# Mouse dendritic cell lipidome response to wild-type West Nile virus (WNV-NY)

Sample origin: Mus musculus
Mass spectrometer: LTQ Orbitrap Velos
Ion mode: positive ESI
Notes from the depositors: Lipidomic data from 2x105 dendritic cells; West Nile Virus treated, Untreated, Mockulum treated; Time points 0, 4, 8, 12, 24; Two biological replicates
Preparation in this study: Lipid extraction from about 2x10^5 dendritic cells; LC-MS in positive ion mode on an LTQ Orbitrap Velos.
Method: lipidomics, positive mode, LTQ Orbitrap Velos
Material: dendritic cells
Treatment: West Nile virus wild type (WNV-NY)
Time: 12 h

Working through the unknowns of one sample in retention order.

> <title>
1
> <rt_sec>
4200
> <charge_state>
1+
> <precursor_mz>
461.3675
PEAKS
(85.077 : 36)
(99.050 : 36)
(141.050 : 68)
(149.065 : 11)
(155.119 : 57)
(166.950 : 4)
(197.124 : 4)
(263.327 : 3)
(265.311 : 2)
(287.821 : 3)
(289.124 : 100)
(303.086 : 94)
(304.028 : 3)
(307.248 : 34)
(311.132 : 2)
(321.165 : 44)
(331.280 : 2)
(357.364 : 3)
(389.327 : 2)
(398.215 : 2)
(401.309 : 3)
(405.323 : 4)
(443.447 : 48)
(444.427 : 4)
The ion is C29H49O4+. This scan alone may not settle the call. Some main peaks are unassigned, so the spectrum may be mixed.

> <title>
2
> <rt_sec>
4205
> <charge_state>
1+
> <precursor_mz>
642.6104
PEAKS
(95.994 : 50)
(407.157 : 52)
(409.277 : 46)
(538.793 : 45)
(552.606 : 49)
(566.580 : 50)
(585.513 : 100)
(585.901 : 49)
Ion formula probably C39H80NO5+. This scan alone may not settle the call.

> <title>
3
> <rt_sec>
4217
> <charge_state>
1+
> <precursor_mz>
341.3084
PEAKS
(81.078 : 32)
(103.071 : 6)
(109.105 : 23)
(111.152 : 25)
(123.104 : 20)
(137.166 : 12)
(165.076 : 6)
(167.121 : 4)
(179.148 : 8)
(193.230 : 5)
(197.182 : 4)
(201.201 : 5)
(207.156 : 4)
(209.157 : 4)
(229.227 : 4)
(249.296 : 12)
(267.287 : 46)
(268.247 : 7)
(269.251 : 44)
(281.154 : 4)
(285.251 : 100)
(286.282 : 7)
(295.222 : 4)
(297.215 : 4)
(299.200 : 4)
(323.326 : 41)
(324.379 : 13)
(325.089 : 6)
Ion formula probably C21H41O3+. This scan alone may not settle the call. Some main peaks are unassigned, so the spectrum may be mixed.

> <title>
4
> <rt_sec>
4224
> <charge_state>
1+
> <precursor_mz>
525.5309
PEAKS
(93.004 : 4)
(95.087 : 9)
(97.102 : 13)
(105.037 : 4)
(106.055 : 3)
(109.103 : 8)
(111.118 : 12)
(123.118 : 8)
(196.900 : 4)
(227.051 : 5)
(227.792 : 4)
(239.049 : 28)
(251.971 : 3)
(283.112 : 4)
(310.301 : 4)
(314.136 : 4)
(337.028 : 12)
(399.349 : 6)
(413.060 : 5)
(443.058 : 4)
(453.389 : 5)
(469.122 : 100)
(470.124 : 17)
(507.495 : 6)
Small ions: 111.118 C8H15+, 97.102 C7H13+. No formula scored well. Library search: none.

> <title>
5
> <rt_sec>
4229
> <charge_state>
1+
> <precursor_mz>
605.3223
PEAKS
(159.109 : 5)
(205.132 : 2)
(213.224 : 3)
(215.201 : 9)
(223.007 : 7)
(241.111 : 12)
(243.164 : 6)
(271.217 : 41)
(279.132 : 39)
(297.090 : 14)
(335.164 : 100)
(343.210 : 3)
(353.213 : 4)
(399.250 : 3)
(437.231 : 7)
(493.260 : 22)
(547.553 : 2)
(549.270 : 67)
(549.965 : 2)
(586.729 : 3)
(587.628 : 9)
The ion is C33H51O6P2+. This scan alone may not settle the call.

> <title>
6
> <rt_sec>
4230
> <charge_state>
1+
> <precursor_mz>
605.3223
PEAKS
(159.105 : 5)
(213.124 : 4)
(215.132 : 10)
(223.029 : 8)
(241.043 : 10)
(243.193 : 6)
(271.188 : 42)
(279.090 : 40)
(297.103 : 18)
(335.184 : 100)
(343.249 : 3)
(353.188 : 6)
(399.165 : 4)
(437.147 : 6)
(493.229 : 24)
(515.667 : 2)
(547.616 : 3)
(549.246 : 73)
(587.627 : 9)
[M+H]+ of C33H50O6P2, probably Bis (2,4-di-tert-butylphenyl) pentaerythritol diphosphite, CC(C)(C)c1ccc(OP2OCC3(CO2)COP(Oc2ccc(C(C)(C)C)cc2C(C)(C)C)OC3)c(C(C)(C)C)c1. Likely class: Benzene and substituted derivatives. This scan alone may not settle the call.
Candidates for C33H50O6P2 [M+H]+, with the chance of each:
  Bis (2,4-di-tert-butylphenyl) pentaerythritol diphosphite, CC(C)(C)c1ccc(OP2OCC3(CO2)COP(Oc2ccc(C(C)(C)C)cc2C(C)(C)C)OC3)c(C(C)(C)C)c1 (73%)
  something else (27%)
Peaks:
  493.229: C26H39O5P2+
  335.184: C19H28O3P+
  297.103: C11H23O5P2+
  223.029: C7H13O4P2+
  159.105: C8H15O3+

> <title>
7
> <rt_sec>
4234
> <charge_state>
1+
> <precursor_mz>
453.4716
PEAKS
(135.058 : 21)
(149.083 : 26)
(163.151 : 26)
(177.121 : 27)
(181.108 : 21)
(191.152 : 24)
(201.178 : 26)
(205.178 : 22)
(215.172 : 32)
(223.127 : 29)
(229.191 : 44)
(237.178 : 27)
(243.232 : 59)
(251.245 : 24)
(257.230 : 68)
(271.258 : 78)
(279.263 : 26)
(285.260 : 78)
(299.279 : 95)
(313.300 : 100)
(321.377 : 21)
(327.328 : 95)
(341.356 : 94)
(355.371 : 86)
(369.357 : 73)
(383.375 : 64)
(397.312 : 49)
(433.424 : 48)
Ion formula probably C30H61O2+. This scan alone may not settle the call. Some main peaks are unassigned, so the spectrum may be mixed.

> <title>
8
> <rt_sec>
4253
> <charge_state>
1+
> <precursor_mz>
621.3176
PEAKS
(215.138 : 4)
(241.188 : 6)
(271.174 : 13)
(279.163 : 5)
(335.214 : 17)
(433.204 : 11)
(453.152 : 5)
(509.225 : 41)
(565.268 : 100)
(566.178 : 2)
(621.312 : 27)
The ion is C33H51O7P2+. This scan alone may not settle the call.

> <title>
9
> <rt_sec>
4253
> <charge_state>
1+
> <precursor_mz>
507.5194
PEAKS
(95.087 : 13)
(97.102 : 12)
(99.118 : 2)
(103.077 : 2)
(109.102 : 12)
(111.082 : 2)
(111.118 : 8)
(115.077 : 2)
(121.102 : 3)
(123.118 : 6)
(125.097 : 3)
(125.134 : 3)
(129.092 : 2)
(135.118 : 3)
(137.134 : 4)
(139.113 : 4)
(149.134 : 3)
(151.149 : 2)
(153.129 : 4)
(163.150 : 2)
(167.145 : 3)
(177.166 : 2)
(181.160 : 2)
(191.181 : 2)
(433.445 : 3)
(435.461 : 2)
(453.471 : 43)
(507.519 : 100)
Ion formula probably C34H67O2+.
Peaks:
  507.519: C34H67O2+ (precursor)
  453.471: C30H61O2+ (C4H6 lost)
  435.461: C30H59O+ (C4H8O lost)
  433.445: C30H57O+ (C4H10O lost)
  181.160: C12H21O+
  167.145: C11H19O+
  163.150: C12H19+
  153.129: C10H17O+
  149.134: C11H17+
  139.113: C9H15O+
  137.134: C10H17+
  135.118: C10H15+
  125.134: C9H17+
  125.097: C8H13O+
  123.118: C9H15+
  121.102: C9H13+
  111.118: C8H15+
  109.102: C8H13+
  103.077: C5H11O2+
  97.102: C7H13+
  95.087: C7H11+

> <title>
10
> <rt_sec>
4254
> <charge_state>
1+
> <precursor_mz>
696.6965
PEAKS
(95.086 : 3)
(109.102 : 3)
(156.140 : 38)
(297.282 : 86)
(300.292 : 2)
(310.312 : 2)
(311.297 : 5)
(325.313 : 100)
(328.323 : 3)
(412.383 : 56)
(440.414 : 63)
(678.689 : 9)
Ranked ion formulas (unconfirmed): C44H90NO4+ 0.82. If right, neutral C44H89NO4, [M+H]+. Assuming C44H90NO4+: fragments: 678.689 C44H88NO3+, 440.414 C27H54NO3+, 412.383 C25H50NO3+, 325.313 C21H41O2+, 311.297 C20H39O2+, 297.282 C19H37O2+, 156.140 C9H18NO+. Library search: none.

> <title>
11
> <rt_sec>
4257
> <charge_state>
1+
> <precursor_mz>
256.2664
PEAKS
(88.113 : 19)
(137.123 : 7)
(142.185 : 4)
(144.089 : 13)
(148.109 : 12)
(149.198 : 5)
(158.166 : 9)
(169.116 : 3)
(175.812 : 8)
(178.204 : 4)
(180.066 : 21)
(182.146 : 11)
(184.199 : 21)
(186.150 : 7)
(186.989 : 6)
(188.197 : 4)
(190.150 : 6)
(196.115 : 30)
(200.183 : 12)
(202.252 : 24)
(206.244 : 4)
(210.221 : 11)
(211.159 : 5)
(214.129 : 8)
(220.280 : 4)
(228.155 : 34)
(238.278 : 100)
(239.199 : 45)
Small ions: 88.113 C5H14N+. No formula scored well. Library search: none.

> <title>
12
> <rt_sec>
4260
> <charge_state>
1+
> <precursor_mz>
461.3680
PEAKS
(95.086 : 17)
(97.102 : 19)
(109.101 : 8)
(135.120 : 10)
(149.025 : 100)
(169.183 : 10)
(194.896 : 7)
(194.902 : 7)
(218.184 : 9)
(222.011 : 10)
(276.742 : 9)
Ion formula probably C29H49O4+. Likely class: Benzene and substituted derivatives.
Candidates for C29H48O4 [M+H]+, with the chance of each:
  2-henicosoxycarbonylbenzoic acid, CCCCCCCCCCCCCCCCCCCCCOC(=O)c1ccccc1C(=O)O (10%)
  1-O-decyl 2-O-undecyl benzene-1,2-dicarboxylate, CCCCCCCCCCCOC(=O)c1ccccc1C(=O)OCCCCCCCCCC (7%)
  something else (83%)
Peaks:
  149.025: C8H5O3+
  135.120: C10H15+
  109.101: C8H13+
  97.102: C7H13+
  95.086: C7H11+

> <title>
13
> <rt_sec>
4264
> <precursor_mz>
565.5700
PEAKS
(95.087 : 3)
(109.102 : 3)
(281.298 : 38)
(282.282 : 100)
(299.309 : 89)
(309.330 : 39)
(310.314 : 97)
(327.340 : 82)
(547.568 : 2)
Likely N-[2-(hexadecanoylamino)ethyl]octadecanamide, CCCCCCCCCCCCCCCCCC(=O)NCCNC(=O)CCCCCCCCCCCCCCC or a close isomer (C36H72N2O2, [M+H]+). Likely class: Fatty Acyls.
Candidates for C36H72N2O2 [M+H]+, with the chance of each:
  N-[2-(hexadecanoylamino)ethyl]octadecanamide, CCCCCCCCCCCCCCCCCC(=O)NCCNC(=O)CCCCCCCCCCCCCCC (73%)
  something else (27%)
Peaks:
  327.340: C20H43N2O+
  310.314: C20H40NO+
  309.330: C20H41N2+
  299.309: C18H39N2O+
  282.282: C18H36NO+
  281.298: C18H37N2+

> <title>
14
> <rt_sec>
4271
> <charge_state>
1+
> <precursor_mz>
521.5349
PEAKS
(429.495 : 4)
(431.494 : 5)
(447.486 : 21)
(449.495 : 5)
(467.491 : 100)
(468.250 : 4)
Ranked ion formulas (unconfirmed): C35H69O2+ 0.13. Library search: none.

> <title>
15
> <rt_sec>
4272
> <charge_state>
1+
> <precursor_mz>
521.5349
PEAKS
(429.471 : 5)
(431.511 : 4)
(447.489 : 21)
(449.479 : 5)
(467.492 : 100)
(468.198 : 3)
Ranked ion formulas (unconfirmed): C35H69O2+ 0.25. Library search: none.
